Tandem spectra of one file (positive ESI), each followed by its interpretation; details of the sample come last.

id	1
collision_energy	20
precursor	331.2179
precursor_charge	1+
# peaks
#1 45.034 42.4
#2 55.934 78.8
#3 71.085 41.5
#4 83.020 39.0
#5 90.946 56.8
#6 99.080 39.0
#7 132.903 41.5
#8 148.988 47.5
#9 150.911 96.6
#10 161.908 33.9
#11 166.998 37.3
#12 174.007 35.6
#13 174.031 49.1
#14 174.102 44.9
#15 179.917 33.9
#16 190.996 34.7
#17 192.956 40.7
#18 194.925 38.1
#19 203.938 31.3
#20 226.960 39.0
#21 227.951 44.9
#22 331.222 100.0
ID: Fragments with one fitting formula: 71.085 C5H11+, 45.034 C2H5O+. RT = 1319 s

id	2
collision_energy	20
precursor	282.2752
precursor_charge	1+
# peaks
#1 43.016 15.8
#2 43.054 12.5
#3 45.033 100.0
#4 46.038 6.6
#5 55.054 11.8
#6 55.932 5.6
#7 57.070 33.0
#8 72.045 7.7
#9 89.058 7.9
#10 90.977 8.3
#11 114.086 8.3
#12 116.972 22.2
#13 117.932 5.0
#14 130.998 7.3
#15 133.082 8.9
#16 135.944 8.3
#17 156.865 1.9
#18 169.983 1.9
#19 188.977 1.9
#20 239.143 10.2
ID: Best ion formula, uncertain: C18H36NO+. A better scan would help confirm this. Estimated probability 0.90. RT = 1322 s

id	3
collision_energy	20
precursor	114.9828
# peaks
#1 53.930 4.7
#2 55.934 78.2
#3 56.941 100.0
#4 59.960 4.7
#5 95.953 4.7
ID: Reads as inorganic or metal-containing ion. Estimated probability 0.65. RT = 1322 s

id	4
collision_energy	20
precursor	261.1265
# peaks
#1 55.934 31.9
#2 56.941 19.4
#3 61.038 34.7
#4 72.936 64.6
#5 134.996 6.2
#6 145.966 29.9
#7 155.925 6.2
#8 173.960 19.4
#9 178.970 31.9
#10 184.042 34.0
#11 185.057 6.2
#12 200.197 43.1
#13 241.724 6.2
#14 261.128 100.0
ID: Best ion formula, uncertain: C10H22NaO6+. This ion alone may not settle the call. Much of the strong signal is not assigned to this ion. RT = 1323 s

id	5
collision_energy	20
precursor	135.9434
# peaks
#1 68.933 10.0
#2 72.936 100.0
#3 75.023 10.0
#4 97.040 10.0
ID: Reads as inorganic or metal-containing ion. Estimated probability 0.65. RT = 1324 s

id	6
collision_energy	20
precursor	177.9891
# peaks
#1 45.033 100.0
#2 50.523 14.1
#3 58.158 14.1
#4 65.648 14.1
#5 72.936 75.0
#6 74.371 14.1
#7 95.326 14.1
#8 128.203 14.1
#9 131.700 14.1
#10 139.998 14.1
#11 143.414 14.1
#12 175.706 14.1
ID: Reads as inorganic or metal-containing ion. A better scan would help confirm this. Estimated probability 0.78. RT = 1324 s

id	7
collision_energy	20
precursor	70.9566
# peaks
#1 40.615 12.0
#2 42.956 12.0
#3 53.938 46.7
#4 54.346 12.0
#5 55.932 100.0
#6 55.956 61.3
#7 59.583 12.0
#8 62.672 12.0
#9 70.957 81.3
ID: Reads as inorganic or metal-containing ion. Estimated probability 0.65. RT = 1325 s

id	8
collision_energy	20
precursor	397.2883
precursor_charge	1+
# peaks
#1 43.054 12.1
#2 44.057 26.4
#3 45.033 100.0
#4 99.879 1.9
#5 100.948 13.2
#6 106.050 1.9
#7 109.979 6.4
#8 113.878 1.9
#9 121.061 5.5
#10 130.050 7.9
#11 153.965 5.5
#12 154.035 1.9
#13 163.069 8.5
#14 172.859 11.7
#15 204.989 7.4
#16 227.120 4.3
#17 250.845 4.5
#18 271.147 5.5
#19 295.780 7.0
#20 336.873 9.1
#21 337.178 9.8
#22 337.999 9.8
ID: Best ion formula, uncertain: C23H41O5+. A better scan would help confirm this. Estimated probability 0.70. RT = 1328 s.
Ranked candidates for C23H40O5 [M+H]+: Pimilprost, CCCCC(C)CC(O)C=CC1C(O)CC2CC(CCOCC(=O)OC)CC21: 0.17 | not listed: 0.83

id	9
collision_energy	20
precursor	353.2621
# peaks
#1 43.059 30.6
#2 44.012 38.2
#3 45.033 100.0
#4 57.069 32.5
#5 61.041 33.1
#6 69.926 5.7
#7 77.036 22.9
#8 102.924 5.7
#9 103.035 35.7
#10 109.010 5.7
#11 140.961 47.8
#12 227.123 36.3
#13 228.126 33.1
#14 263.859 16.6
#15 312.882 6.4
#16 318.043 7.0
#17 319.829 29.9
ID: Fragments with one fitting formula: 57.069 C4H9+, 45.033 C2H5O+. RT = 1328 s

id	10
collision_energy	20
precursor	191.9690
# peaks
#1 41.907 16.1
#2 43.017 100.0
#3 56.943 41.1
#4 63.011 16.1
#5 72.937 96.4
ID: Reads as inorganic or metal-containing ion. A better scan would help confirm this. Estimated probability 0.78. RT = 1328 s

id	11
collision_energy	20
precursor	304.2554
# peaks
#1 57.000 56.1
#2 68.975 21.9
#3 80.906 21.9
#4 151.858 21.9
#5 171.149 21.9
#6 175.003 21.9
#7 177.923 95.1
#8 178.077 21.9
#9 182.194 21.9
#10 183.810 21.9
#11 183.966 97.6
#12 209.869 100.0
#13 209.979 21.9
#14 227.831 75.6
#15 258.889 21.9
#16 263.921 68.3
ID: Best ion formula, uncertain: C18H35NNaO+. This ion alone may not settle the call. Much of the strong signal is not assigned to this ion. RT = 1329 s

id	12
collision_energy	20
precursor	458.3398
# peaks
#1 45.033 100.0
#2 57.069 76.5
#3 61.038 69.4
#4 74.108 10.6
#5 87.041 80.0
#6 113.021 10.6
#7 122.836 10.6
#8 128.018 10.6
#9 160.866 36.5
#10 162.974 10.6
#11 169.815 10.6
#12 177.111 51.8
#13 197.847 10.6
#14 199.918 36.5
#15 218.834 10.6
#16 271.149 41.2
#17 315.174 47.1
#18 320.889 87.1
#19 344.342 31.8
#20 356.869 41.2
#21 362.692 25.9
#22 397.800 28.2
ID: Best ion formula, uncertain: C25H48NO6+. This ion alone may not settle the call. Much of the strong signal is not assigned to this ion. RT = 1329 s

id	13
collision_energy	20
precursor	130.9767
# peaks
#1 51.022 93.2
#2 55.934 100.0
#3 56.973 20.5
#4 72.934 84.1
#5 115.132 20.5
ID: Reads as inorganic or metal-containing ion. Estimated probability 0.65. RT = 1329 s

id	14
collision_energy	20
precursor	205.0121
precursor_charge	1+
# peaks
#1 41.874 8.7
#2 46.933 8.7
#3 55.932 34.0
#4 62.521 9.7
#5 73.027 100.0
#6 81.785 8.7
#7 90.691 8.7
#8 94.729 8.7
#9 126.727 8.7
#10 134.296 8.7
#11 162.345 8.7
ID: Reads as inorganic or metal-containing ion. A better scan would help confirm this. Estimated probability 0.78. RT = 1330 s

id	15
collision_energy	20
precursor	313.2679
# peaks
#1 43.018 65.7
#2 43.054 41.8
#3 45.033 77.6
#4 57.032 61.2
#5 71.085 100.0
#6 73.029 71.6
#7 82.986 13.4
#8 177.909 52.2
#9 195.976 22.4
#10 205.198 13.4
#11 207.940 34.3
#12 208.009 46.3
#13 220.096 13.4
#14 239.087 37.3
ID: Best ion formula, uncertain: C19H37O3+. A better scan would help confirm this. Estimated probability 0.73. RT = 1332 s

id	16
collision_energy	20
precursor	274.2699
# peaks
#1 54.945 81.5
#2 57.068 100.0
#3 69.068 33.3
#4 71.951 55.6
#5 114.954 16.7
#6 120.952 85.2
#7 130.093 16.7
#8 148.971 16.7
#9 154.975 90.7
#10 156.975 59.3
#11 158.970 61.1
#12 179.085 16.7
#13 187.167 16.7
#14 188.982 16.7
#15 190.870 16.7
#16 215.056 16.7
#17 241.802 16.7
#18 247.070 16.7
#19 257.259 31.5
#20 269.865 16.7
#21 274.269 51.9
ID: Fragments with one fitting formula: 69.068 C5H9+, 57.068 C4H9+. RT = 1334 s

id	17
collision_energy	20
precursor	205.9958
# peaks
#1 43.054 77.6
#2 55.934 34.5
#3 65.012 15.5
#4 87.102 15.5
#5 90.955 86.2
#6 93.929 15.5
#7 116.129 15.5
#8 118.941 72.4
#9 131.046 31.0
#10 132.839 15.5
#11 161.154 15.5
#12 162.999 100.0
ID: Unassigned. RT = 1335 s

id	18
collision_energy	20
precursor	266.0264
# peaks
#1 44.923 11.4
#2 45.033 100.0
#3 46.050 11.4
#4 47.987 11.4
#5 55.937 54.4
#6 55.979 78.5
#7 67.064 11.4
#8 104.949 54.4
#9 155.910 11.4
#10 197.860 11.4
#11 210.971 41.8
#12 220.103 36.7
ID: Reads as inorganic or metal-containing ion. Estimated probability 0.65. RT = 1336 s

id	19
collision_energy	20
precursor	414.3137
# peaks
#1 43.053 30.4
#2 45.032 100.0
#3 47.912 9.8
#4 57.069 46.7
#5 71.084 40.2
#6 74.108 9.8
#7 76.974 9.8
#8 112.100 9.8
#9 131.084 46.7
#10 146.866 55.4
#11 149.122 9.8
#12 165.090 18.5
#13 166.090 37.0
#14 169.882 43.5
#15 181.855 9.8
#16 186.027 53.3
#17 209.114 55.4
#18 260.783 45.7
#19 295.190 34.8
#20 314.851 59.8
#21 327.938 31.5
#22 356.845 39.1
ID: Fragments with one fitting formula: 71.084 C5H11+, 57.069 C4H9+, 45.032 C2H5O+. RT = 1336 s

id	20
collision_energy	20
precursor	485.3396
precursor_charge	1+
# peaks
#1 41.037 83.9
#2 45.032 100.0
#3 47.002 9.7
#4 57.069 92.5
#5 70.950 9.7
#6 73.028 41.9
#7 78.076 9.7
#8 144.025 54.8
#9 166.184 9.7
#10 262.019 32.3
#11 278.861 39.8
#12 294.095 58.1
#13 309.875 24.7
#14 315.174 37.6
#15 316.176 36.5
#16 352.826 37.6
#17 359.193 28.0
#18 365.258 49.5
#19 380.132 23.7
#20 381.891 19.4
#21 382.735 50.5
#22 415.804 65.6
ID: Fragments with one fitting formula: 57.069 C4H9+, 45.032 C2H5O+, 41.037 C3H5+. RT = 1337 s

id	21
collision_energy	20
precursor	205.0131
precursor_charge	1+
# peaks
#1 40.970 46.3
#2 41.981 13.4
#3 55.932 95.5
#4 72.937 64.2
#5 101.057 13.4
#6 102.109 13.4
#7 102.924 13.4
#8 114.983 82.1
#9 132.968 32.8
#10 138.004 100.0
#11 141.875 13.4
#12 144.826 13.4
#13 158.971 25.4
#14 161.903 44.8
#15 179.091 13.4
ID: Reads as inorganic or metal-containing ion. Estimated probability 0.65. RT = 1337 s

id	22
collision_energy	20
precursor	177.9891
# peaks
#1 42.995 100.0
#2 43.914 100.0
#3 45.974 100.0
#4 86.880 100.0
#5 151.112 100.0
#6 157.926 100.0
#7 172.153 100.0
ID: Reads as inorganic or metal-containing ion. A better scan would help confirm this. Estimated probability 0.78. RT = 1338 s

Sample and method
Organism or sample type: Homo sapiens
Instrument: Bruker TIMS tof MS
Preparation in this study: Urine centrifuged, passed through 10 kDa FASP membrane (filtrate and residue collected) or left untreated, water-diluted; reversed-phase C18 LC, Bruker timsTOF/QTOF, positive mode, auto-MS/MS.
Material: urine
Extract: untreated raw urine
Run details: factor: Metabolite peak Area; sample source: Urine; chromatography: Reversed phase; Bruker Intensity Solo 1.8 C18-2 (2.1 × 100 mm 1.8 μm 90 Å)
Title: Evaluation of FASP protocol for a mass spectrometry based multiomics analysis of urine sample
